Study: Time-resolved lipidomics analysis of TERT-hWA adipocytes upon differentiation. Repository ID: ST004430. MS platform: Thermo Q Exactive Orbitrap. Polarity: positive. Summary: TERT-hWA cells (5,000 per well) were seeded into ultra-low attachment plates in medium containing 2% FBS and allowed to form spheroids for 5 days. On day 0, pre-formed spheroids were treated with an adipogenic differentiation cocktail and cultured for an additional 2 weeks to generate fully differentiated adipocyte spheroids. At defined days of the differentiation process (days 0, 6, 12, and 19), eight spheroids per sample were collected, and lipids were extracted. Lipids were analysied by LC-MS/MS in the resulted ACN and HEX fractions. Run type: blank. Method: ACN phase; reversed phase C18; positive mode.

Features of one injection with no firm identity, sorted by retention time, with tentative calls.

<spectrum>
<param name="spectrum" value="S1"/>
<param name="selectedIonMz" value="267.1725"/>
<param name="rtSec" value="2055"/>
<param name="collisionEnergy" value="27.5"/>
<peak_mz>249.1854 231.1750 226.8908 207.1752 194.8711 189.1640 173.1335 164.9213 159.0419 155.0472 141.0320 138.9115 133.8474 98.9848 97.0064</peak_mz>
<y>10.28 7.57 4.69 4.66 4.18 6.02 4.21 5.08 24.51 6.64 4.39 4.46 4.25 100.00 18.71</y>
<annotation>"" "" "" "" "" "" "" "" "" "C4H12O4P+" "C3H10O4P+" "" "" "H4O4P+" ""</annotation>
</spectrum>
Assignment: Tentatively Tributyl phosphate, CCCCOP(=O)(OCCCC)OCCCC (C12H27O4P, [M+H]+). Class: Organic phosphoric acids and derivatives. The spectrum may be mixed.
Structure candidates for C12H27O4P [M+H]+, most likely first: Tributyl phosphate, CCCCOP(=O)(OCCCC)OCCCC 0.56; Triisobutyl phosphate, CC(C)COP(=O)(OCC(C)C)OCC(C)C 0.05; something else 0.39

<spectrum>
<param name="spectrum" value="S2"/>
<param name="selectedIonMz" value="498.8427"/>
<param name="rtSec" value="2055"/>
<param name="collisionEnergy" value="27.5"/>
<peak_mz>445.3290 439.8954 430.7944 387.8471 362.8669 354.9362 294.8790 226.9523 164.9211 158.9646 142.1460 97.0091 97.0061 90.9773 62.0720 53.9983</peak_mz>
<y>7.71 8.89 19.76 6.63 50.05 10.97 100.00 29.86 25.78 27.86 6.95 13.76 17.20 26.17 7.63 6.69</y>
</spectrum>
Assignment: Reads as inorganic or metal-containing ion.

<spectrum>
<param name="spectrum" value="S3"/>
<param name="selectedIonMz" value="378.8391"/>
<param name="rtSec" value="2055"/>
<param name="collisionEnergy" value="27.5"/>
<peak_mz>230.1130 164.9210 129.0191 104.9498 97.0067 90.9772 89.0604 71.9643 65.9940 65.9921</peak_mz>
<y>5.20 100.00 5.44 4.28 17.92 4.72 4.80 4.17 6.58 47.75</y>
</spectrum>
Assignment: Reads as inorganic or metal-containing ion. A better scan would help confirm this.

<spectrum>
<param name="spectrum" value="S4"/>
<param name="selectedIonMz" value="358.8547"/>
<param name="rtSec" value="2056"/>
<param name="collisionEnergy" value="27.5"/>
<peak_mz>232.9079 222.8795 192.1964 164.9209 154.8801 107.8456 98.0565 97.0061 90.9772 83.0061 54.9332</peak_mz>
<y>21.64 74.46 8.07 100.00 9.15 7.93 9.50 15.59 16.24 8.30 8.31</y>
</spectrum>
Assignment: Reads as inorganic or metal-containing ion. The spectrum may be mixed.

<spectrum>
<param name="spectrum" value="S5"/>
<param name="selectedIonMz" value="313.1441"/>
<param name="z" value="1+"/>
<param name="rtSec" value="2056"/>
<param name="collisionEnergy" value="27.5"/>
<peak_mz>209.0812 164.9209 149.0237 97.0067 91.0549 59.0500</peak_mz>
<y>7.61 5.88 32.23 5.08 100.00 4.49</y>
<annotation>"C11H13O4+" "" "C8H5O3+" "" "C7H7+" "C3H7O+"</annotation>
</spectrum>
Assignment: Likely Benzyl butyl phthalate, CCCCOC(=O)c1ccccc1C(=O)OCc1ccccc1 or a close isomer (C19H20O4, [M+H]+). Class: Benzene and substituted derivatives.
Structure candidates for C19H20O4 [M+H]+, most likely first: Benzyl butyl phthalate, CCCCOC(=O)c1ccccc1C(=O)OCc1ccccc1 0.83; something else 0.17

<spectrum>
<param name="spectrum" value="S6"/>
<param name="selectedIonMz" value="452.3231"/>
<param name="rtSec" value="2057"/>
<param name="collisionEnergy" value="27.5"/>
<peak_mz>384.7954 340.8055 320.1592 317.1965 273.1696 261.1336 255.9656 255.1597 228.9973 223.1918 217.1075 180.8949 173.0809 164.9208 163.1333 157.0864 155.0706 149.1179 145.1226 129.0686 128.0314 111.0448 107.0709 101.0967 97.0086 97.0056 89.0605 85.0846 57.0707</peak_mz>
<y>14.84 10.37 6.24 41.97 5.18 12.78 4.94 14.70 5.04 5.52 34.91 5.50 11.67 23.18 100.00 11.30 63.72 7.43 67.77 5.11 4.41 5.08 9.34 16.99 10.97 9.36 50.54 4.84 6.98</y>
<annotation>"" "" "" "" "" "" "" "" "" "" "C10H17O5+" "" "C8H13O4+" "" "C8H19O3+" "C8H13O3+" "C8H11O3+" "C7H17O3+" "C8H17O2+" "" "" "C6H7O2+" "C4H11O3+" "C6H13O+" "" "" "C4H9O2+" "" "C4H9+"</annotation>
</spectrum>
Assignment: Tentatively Bis[2-(2-butoxyethoxy)ethyl] hexandioate, CCCCOCCOCCOC(=O)CCCCC(=O)OCCOCCOCCCC (C22H42O8, [M+NH4]+).
Structure candidates for C22H42O8 [M+NH4]+, most likely first: Bis[2-(2-butoxyethoxy)ethyl] hexandioate, CCCCOCCOCCOC(=O)CCCCC(=O)OCCOCCOCCCC 0.69; something else 0.31

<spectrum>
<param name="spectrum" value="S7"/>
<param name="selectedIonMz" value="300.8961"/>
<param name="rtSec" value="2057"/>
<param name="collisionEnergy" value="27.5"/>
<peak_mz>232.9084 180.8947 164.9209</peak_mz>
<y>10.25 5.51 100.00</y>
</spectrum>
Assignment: Reads as inorganic or metal-containing ion.

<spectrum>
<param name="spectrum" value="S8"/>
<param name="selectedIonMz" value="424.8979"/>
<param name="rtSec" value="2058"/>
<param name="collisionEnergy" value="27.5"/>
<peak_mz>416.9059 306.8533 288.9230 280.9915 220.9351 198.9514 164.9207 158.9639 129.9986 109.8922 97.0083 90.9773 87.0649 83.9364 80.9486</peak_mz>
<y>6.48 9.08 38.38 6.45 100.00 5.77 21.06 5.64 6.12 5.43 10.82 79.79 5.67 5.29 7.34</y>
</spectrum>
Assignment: Reads as inorganic or metal-containing ion. A better scan would help confirm this.

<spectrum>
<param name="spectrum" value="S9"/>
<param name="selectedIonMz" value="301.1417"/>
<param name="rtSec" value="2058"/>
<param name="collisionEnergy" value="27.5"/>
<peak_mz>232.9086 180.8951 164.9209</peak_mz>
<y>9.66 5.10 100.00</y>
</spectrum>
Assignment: Ion formula C16H22NaO4+; adduct and structure open. Another ion of the same compound would help confirm this. Some main peaks are unassigned, so the spectrum may be mixed. The spectrum may be mixed.

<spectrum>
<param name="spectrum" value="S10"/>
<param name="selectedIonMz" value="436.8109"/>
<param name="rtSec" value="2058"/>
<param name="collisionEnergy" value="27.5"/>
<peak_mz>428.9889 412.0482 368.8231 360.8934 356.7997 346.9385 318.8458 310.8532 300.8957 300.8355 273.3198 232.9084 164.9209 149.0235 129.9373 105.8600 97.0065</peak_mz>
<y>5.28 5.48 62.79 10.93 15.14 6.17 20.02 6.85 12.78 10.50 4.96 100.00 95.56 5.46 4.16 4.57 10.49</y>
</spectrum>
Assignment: Reads as inorganic or metal-containing ion. The spectrum may be mixed.

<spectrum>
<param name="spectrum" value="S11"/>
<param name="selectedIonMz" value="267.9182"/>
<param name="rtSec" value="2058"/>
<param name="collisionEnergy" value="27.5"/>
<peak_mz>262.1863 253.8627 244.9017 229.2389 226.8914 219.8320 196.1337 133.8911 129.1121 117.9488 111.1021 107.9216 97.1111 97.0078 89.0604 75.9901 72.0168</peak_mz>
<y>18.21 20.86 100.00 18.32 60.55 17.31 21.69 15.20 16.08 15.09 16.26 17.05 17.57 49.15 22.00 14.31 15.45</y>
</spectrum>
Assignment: Reads as inorganic or metal-containing ion. A better scan would help confirm this. The spectrum may be mixed.

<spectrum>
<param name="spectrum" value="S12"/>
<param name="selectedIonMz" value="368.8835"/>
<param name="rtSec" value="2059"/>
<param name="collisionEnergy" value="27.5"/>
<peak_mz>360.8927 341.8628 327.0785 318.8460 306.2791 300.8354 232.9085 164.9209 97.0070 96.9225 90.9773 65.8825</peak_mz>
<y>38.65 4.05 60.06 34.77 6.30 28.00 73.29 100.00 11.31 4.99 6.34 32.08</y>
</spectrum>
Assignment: Reads as inorganic or metal-containing ion. The spectrum may be mixed.

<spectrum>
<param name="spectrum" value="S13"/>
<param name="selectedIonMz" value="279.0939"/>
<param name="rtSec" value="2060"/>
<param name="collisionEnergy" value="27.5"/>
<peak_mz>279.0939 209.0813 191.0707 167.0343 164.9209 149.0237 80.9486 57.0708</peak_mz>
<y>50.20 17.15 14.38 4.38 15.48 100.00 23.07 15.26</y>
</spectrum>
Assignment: Best ion formula, uncertain: C18H16OP+. Some main peaks are unassigned, so the spectrum may be mixed. The spectrum may be mixed.

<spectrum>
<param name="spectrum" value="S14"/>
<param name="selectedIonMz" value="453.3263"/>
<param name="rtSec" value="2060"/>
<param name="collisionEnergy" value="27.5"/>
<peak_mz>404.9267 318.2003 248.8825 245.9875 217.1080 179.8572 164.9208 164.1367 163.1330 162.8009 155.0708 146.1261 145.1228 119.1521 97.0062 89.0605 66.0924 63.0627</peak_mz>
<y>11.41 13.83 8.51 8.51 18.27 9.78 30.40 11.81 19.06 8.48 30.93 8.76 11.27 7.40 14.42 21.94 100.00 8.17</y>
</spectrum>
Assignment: Ion formula C22H46NO8+; adduct and structure open. What was isolated is the M+1 isotope of that ion.

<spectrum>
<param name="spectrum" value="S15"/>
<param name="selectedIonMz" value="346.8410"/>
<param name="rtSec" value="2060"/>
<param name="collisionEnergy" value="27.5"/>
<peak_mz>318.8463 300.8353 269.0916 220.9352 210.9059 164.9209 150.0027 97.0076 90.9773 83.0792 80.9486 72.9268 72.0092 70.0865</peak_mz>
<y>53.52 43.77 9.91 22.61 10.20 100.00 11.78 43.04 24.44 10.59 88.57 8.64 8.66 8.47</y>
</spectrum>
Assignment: Reads as inorganic or metal-containing ion.

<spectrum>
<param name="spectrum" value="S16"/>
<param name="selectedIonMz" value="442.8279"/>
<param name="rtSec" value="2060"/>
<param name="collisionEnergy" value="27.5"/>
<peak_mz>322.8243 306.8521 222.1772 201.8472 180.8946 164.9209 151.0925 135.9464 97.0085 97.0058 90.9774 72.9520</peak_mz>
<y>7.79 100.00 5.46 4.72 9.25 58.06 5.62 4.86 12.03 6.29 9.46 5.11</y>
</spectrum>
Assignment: Reads as inorganic or metal-containing ion.
